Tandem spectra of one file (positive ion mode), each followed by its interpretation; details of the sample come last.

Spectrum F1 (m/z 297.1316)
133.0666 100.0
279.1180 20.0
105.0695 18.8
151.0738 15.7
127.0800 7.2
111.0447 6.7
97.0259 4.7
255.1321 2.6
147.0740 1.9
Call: Precursor loses C6H10O4 to 151.0738. Fragments with one fitting formula: 111.0447 C6H7O2+, 105.0695 C8H9+. It comes off at 37 s.

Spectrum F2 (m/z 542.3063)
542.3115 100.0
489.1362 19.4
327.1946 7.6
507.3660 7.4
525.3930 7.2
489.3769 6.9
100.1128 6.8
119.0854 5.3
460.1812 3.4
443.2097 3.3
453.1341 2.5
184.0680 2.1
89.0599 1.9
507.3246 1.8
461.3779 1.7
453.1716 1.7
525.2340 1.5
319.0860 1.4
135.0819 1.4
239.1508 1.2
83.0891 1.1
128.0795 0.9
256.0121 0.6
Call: Fragments with one fitting formula: 119.0854 C9H11+, 100.1128 C6H14N+, 89.0599 C4H9O2+. It comes off at 38 s.

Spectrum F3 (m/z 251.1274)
133.0657 100.0 = C9H9O+
251.1289 32.4 = precursor
149.0203 11.9
105.0690 10.4 = C8H9+
121.0359 5.0
113.9524 2.7
98.0651 2.6
77.0420 2.3
103.0588 2.0
209.1162 1.9
205.1208 1.9
Call: Likely formula C14H18O4 ([M+H]+, ion C14H19O4+). Class: Benzene and substituted derivatives. It comes off at 52 s.

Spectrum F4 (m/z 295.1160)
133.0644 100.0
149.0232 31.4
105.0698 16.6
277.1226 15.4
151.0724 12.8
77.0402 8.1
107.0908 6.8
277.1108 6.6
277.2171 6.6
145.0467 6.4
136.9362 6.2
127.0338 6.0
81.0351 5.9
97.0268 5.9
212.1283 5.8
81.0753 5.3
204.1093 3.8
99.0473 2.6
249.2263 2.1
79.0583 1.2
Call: Precursor loses C6H10O5 to 133.0644. Fragments with one fitting formula: 105.0698 C8H9+. It comes off at 37 s.

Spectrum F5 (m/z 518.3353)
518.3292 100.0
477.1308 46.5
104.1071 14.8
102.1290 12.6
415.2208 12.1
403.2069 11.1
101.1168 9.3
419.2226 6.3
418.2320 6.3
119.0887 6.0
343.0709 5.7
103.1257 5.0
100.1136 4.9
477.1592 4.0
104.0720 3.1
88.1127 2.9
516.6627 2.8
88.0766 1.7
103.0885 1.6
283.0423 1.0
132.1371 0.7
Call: Fragments with one fitting formula: 104.1071 C5H14NO+, 88.1127 C5H14N+. Often a marker: 104.1071 (choline); isomers are possible. It comes off at 35 s.

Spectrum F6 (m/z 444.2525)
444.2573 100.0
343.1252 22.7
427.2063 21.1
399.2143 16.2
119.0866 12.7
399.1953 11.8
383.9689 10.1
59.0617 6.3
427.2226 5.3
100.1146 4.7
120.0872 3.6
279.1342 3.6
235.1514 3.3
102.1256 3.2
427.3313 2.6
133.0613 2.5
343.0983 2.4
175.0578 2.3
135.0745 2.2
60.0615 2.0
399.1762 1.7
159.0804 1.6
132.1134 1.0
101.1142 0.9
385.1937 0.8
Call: Precursor loses C2H7N to 399.1953. Fragments with one fitting formula: 119.0866 C9H11+. It comes off at 55 s.

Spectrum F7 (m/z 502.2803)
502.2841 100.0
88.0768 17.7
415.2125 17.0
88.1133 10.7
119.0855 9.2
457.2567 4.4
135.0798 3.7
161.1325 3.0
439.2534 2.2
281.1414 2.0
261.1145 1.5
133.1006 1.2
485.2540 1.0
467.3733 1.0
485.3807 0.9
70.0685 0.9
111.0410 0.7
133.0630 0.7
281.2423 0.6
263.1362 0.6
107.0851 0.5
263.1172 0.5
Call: Fragments with one fitting formula: 161.1325 C12H17+, 133.1006 C10H13+, 119.0855 C9H11+, 88.0768 C4H10NO+. It comes off at 54 s.

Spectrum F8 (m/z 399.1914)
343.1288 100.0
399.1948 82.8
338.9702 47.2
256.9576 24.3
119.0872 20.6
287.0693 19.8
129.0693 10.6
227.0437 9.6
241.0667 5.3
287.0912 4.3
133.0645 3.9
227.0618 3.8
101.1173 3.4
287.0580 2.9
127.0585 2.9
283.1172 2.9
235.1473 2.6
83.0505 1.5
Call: Precursor loses C4H8 to 343.1288. Fragments with one fitting formula: 129.0693 C10H9+. It comes off at 53 s.

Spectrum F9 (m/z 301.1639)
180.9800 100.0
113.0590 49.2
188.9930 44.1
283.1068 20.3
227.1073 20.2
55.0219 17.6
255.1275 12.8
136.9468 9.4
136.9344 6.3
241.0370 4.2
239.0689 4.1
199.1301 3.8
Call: Tentative composition C15H25O6+. A better scan would help confirm this. It comes off at 34 s.

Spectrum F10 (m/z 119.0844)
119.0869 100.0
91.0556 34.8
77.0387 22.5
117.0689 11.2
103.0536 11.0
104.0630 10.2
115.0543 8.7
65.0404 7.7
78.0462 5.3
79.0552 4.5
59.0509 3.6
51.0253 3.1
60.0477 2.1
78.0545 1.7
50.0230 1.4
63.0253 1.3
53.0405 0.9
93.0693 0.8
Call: Ion formula C9H11+; adduct and structure open. It comes off at 37 s.

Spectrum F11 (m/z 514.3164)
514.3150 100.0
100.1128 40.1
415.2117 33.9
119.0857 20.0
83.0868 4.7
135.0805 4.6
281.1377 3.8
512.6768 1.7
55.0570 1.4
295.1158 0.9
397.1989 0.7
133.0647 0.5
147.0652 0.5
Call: Candidate ion formulas, none certain: C30H44NO6+, score 0.59. Under C30H44NO6+: fragment formulas: 415.2117 C24H31O6+, 281.1377 C15H21O5+, 135.0805 C9H11O+, 119.0857 C9H11+, 100.1128 C6H14N+. It comes off at 33 s.

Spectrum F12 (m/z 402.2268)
133.0651 100.0 = C9H9O+
251.1279 60.9 = C14H19O4+
385.1989 20.7 = C23H29O5+ (loss of NH3)
402.2255 8.4 = precursor
171.1161 6.8 = C13H15+
367.1949 3.4
235.1309 3.3
105.0698 2.8
321.1854 2.4
156.0937 2.4
339.1896 1.6
189.1303 1.3
119.0876 1.1
Call: Tentative composition C23H32NO5+. It comes off at 53 s.

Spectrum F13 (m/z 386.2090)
369.1826 100.0 = C19H30O5P+ (loss of NH3)
313.1196 90.1 = C15H22O5P+ (loss of C4H11N)
386.2096 18.4 = precursor
257.0554 9.6
83.0501 7.6 = C5H7O+
175.0143 4.0
227.0451 3.0
133.0644 1.7
201.1283 1.6
183.1172 1.5
368.0099 1.2
55.0574 1.1
129.0696 1.1
157.0984 1.1
145.1000 1.0
Call: Tentative composition C19H33NO5P+. It comes off at 47 s.

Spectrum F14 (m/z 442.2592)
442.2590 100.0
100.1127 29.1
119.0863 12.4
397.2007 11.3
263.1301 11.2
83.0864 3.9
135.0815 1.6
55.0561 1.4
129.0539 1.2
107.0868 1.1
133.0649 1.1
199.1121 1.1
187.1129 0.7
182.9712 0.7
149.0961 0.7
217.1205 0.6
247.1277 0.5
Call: Precursor loses C2H7N to 397.2007. Candidate ion formulas, none certain: C26H36NO5+, score 0.71. Under C26H36NO5+: fragments: 397.2007 C24H29O5+, 135.0815 C9H11O+, 129.0539 C6H9O3+, 119.0863 C9H11+, 100.1127 C6H14N+, 83.0864 C6H11+. It comes off at 55 s.

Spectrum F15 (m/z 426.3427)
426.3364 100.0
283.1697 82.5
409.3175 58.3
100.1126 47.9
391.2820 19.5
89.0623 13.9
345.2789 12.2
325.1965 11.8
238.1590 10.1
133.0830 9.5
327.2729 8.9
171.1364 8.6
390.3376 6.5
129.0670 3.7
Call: Precursor loses NH3 to 409.3175. Fragments with one fitting formula: 100.1126 C6H14N+. It comes off at 50 s.

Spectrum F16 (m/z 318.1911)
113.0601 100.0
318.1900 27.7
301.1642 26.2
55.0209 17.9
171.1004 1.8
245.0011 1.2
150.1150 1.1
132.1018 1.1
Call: Precursor loses NH3 to 301.1642. Candidate ion formulas, none certain: C15H28NO6+, score 0.80. Under C15H28NO6+: assigned ions: 301.1642 C15H25O6+, 113.0601 C6H9O2+. It comes off at 34 s.

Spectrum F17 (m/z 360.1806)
163.0755 100.0 = C10H11O2+
105.0342 25.4 = C7H5O+
343.1554 18.2 = C20H23O5+ (loss of NH3)
360.1856 4.2
77.0401 1.8
Call: [M+NH4]+ of C20H22O5; a weak lead is Di(propylene glycol) dibenzoate, CC(COCC(C)OC(=O)c1ccccc1)OC(=O)c1ccccc1 or something close to it. It comes off at 54 s.
Chance of each structure for C20H22O5 [M+NH4]+: Di(propylene glycol) dibenzoate, CC(COCC(C)OC(=O)c1ccccc1)OC(=O)c1ccccc1 0.40; 3-(3-benzoyloxypropoxy)propyl benzoate, O=C(OCCCOCCCOC(=O)c1ccccc1)c1ccccc1 0.08; 2-(2-benzoyloxypropoxy)propyl benzoate, CC(COC(=O)c1ccccc1)OCC(C)OC(=O)c1ccccc1 0.04; 2-(1-benzoyloxypropan-2-yloxy)propyl benzoate, CC(COC(=O)c1ccccc1)OC(C)COC(=O)c1ccccc1 0.03; other 0.45

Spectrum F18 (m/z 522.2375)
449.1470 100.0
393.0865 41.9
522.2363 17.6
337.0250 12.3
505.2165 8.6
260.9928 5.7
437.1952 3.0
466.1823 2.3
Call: Candidate ion formulas, none certain: C23H42NO8P2+, score 0.09. It comes off at 51 s.

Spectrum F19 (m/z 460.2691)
460.2689 100.0 = precursor
415.2118 75.4 = C24H31O6+ (loss of C2H7N)
119.0859 55.2 = C9H11+
135.0806 16.1 = C9H11O+
281.1381 9.4 = C15H21O5+
107.0861 2.7
295.1198 2.2
443.2065 2.1
397.2009 1.9
133.0656 1.6
147.0659 1.4
129.0546 1.3
91.0558 1.1
117.0701 1.1
69.0354 0.9
Call: Tentative composition C26H38NO6+. It comes off at 35 s.

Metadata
Species: Homo sapiens
Material: plasma
Treatment: peak exercise
Method: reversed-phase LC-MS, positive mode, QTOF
Clinical group: healthy control
Title: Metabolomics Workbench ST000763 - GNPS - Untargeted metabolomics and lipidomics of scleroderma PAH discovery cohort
